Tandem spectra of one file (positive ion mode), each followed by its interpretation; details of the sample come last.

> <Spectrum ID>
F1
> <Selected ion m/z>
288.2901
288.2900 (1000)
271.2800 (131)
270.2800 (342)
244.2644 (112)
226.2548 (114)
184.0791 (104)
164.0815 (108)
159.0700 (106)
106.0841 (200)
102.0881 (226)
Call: Ion formula C17H38NO2+; adduct and structure open. Observed at 5.9 min.

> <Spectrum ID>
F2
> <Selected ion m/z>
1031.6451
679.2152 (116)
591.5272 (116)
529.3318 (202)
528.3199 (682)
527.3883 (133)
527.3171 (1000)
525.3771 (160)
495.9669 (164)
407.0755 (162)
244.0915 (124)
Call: Tentative composition C52H96NaO18+. This scan alone may not settle the call. Much of the strong signal is not assigned to this ion. Observed at 7.5 min.

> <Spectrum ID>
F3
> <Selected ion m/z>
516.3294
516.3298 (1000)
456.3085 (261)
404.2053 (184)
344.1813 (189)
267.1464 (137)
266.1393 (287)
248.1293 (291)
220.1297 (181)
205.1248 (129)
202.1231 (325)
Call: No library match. Formula candidates: C28H47NNaO6+ (88% of fragment height). Mass differences fit C2H4O2 to 456.3085. Observed at 9.1 min.

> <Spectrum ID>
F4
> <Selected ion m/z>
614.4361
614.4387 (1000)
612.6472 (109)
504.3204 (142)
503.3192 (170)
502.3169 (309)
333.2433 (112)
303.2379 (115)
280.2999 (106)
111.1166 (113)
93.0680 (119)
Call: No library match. No confident formula. Fragments with one fitting formula: 111.1166 C8H15+. Observed at 10.9 min.

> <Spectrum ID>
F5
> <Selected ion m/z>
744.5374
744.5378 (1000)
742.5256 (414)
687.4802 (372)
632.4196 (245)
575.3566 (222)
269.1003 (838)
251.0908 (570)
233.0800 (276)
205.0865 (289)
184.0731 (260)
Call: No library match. Formula candidates: C44H74NO8+ (80% of fragment height). Observed at 11.9 min.

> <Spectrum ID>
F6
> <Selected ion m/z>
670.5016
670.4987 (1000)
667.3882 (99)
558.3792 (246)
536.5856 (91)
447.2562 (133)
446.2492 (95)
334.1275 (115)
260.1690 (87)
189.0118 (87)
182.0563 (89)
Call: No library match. Formula candidates: C34H73NO9P+ (72% of fragment height). Observed at 12.6 min.

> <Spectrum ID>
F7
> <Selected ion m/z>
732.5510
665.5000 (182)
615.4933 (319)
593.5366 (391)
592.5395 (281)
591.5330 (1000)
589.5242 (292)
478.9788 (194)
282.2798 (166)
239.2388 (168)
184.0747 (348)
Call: Tentative composition C40H79NO8P+. Observed at 13.1 min.

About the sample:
Organism or sample type: Pseudomonas aeruginosa
Acquired on: maXis
Sample: treatment: bicarbonate; strain: PAO1
Dataset: Bicarbonate and Pseudomonas 3D
